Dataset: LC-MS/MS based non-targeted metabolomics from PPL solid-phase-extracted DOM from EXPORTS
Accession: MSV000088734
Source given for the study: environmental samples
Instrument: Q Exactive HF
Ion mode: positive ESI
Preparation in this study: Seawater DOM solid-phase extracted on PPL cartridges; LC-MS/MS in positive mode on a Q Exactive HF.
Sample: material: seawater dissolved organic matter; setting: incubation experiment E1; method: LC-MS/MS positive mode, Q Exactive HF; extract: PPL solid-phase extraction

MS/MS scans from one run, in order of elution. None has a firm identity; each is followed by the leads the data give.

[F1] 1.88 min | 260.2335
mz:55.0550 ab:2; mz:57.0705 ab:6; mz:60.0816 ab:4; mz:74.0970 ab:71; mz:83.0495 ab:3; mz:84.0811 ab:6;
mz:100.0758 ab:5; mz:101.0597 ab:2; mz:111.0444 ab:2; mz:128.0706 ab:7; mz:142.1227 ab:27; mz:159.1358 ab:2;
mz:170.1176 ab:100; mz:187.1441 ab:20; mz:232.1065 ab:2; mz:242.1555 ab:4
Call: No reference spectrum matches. Formula candidates: C13H30N3O2+ (score 0.20, explains 55%). Fragments with one fitting formula: 142.1227 C8H16NO+, 100.0758 C5H10NO+, 84.0811 C5H10N+, 74.0970 C4H12N+, 57.0705 C4H9+.

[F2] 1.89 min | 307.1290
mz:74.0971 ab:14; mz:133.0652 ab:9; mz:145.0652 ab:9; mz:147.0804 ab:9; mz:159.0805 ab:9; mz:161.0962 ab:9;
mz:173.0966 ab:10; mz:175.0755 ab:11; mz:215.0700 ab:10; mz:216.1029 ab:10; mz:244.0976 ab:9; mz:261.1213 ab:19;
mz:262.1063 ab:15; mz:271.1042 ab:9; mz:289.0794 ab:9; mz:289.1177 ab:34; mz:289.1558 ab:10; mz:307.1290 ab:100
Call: Ion C15H19N2O5+, likely [M+H]+ of C15H18N2O5; structure open. Confidence 0.77.
Peak assignments: 74.0971 C4H12N+; 133.0652 C9H9O+ (C6H10N2O4 lost); 145.0652 C10H9O+ (C5H10N2O4 lost); 147.0804 C10H11O+ (C5H8N2O4 lost); 159.0805 C11H11O+ (C4H8N2O4 lost); 161.0962 C11H13O+ (C4H6N2O4 lost); 173.0966 C12H13O+ (C3H6N2O4 lost); 175.0755 C11H11O2+ (C4H8N2O3 lost); 215.0700 C13H11O3+ (C2H8N2O2 lost); 216.1029 C13H14NO2+ (C2H5NO3 lost); 244.0976 C14H14NO3+ (CH5NO2 lost); 307.1290 C15H19N2O5+ (precursor)

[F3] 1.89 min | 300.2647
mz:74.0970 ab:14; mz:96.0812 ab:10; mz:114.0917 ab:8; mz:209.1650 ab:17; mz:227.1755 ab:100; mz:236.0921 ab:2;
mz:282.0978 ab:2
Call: Best ion formula, uncertain: C16H34N3O2+. Confidence 0.67.
Peak assignments: 74.0970 C4H12N+; 96.0812 C6H10N+; 114.0917 C6H12NO+ (C10H22N2O lost); 227.1755 C12H23N2O2+ (C4H11N lost)

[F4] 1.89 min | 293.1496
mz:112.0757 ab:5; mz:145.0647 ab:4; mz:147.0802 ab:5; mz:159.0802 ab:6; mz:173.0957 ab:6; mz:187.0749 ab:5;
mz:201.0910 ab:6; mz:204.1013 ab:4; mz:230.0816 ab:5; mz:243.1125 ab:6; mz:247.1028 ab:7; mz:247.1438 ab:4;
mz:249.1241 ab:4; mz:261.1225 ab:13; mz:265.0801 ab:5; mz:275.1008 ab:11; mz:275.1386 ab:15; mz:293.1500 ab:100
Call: Ion C15H21N2O4+, likely [M+H]+ of C15H20N2O4; structure open. A better scan would help confirm this. Confidence 0.75.
Peak assignments: 112.0757 C6H10NO+ (C9H11NO3 lost); 145.0647 C10H9O+ (C5H12N2O3 lost); 147.0802 C10H11O+ (C5H10N2O3 lost); 159.0802 C11H11O+ (C4H10N2O3 lost); 173.0957 C12H13O+ (C3H8N2O3 lost); 201.0910 C13H13O2+ (C2H8N2O2 lost); 230.0816 C13H12NO3+ (C2H9NO lost); 249.1241 C13H17N2O3+ (C2H4O lost); 293.1500 C15H21N2O4+ (precursor)

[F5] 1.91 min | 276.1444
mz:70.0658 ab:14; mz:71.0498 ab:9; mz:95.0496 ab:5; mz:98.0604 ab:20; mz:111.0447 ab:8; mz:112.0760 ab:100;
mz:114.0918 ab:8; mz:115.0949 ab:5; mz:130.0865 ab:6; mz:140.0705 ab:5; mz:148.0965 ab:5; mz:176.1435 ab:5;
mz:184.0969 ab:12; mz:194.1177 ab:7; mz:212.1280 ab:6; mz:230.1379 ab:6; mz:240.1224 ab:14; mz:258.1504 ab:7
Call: Ion C12H22NO6+, likely [M+H]+ of C12H21NO6; structure open. Confidence 0.89.
Peak assignments: 70.0658 C4H8N+; 71.0498 C4H7O+; 95.0496 C6H7O+ (C6H15NO5 lost); 98.0604 C5H8NO+ (C7H14O5 lost); 111.0447 C6H7O2+ (C6H15NO4 lost); 112.0760 C6H10NO+ (C6H12O5 lost); 114.0918 C6H12NO+ (C6H10O5 lost); 130.0865 C6H12NO2+ (C6H10O4 lost); 140.0705 C7H10NO2+ (C5H12O4 lost); 148.0965 C6H14NO3+ (C6H8O3 lost); 184.0969 C9H14NO3+ (C3H8O3 lost); 194.1177 C11H16NO2+ (CH6O4 lost); 212.1280 C11H18NO3+ (CH2O2 + H2O lost)

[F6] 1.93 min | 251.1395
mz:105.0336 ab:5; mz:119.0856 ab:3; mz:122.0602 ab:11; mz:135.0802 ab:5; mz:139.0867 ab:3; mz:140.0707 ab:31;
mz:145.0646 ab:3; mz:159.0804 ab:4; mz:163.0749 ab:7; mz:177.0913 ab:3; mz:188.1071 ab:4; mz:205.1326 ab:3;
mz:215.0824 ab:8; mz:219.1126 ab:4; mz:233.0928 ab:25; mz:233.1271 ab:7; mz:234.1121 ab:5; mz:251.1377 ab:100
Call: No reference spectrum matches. No formula scored well. Fragments with one fitting formula: 140.0707 C7H10NO2+, 139.0867 C7H11N2O+, 122.0602 C7H8NO+, 119.0856 C9H11+, 105.0336 C7H5O+.

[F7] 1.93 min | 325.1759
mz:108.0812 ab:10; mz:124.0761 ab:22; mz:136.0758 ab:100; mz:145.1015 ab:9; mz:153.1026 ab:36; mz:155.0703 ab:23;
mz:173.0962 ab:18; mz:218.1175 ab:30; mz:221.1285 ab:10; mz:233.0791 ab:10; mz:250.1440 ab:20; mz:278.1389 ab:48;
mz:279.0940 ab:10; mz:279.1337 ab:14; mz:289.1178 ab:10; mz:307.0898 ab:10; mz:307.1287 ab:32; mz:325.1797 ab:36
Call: Best ion formula, uncertain: C16H25N2O5+. Confidence 0.60.
Peak assignments: 108.0812 C7H10N+; 124.0761 C7H10NO+; 136.0758 C8H10NO+ (C8H15NO4 lost); 145.1015 C11H13+ (C5H12N2O5 lost); 153.1026 C8H13N2O+ (C8H12O4 lost); 155.0703 C8H11O3+ (C8H14N2O2 lost); 173.0962 C12H13O+ (C4H12N2O4 lost); 218.1175 C13H16NO2+ (C3H9NO3 lost); 221.1285 C12H17N2O2+ (C4H8O3 lost); 250.1440 C14H20NO3+ (C2H5NO2 lost); 278.1389 C15H20NO4+ (CH5NO lost); 325.1797 C16H25N2O5+ (precursor)

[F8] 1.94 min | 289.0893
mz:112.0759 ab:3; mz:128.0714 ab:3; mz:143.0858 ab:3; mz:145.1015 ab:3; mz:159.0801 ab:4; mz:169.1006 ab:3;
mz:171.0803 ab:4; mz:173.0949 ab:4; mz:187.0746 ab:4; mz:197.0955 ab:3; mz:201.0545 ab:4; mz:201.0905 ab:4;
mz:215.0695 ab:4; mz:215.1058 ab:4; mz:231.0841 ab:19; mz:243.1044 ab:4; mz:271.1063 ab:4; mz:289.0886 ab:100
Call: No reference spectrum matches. No formula scored well. Fragments with one fitting formula: 145.1015 C11H13+, 143.0858 C11H11+, 112.0759 C6H10NO+.
